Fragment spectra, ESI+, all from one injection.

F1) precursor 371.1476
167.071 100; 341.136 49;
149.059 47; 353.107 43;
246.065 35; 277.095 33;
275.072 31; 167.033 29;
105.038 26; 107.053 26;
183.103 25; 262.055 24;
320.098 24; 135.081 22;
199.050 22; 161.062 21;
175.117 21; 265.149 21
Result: Best ion formula, uncertain: C21H23O6+. Some main peaks are unassigned, so the spectrum may be mixed. Elutes at 203 s.

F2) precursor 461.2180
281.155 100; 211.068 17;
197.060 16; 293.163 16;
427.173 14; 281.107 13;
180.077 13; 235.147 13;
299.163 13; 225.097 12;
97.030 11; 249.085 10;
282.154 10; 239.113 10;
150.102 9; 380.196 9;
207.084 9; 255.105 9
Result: Neutral losses: C6H10O5 to 299.163, C6H12O6 to 281.155. No formula scored well. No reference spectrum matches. Elutes at 218 s.

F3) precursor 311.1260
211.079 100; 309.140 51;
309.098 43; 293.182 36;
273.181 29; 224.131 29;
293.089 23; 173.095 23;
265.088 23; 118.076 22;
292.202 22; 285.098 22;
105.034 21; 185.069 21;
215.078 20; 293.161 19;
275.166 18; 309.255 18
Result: Composition C19H19O4+; not identified further. This scan alone may not settle the call. Some main peaks are unassigned, so the spectrum may be mixed. Elutes at 235 s.

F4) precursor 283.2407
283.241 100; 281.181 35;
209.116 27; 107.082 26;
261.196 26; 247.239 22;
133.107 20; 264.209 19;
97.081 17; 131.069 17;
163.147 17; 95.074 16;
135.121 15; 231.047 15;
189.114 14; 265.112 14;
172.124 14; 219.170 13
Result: Composition C21H31+; not identified further. Another ion of the same compound would help confirm this. Some main peaks are unassigned, so the spectrum may be mixed. Elutes at 314 s.

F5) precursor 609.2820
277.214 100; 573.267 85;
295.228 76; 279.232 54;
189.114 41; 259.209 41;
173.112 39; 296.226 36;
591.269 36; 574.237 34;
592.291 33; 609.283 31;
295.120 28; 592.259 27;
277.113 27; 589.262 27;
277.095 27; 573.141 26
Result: Neutral losses: NH3 to 592.259, H2O to 591.269, 2 H2O to 573.267. Tentative formulas, best first: C30H45N2O9S+ 0.25. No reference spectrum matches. Elutes at 314 s.

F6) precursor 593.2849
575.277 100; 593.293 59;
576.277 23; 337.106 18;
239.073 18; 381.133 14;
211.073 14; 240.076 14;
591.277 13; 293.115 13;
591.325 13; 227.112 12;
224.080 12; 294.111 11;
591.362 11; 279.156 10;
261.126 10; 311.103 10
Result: Neutral losses: H2O to 575.277. Tentative formulas, best first: C33H41N2O8+ 0.30; C30H45N2O8S+ 0.22. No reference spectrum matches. Elutes at 321 s.

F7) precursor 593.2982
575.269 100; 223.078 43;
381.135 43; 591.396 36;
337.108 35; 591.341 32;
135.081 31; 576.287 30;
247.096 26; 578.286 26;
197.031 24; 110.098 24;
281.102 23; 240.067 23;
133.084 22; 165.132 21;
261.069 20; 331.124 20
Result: Low-mass fragments fit 110.098 C7H12N+. No formula scored well. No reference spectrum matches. Elutes at 322 s.

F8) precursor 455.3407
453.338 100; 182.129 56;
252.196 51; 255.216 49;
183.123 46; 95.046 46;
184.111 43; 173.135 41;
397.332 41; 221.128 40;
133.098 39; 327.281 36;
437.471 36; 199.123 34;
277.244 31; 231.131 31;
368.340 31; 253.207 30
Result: No formula scored well. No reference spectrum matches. Elutes at 497 s.

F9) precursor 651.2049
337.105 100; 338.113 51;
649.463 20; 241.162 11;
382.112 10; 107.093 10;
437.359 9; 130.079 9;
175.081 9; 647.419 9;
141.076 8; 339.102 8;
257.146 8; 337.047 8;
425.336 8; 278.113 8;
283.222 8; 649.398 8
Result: No formula scored well. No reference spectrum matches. Elutes at 525 s.

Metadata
Source: Homo sapiens
Instrument: maXis
Method: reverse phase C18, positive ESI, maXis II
Clinical group: deceased
Material: skin swab
Extract: 80% methanol
Treatment: decomposition of donor body outdoors
Title: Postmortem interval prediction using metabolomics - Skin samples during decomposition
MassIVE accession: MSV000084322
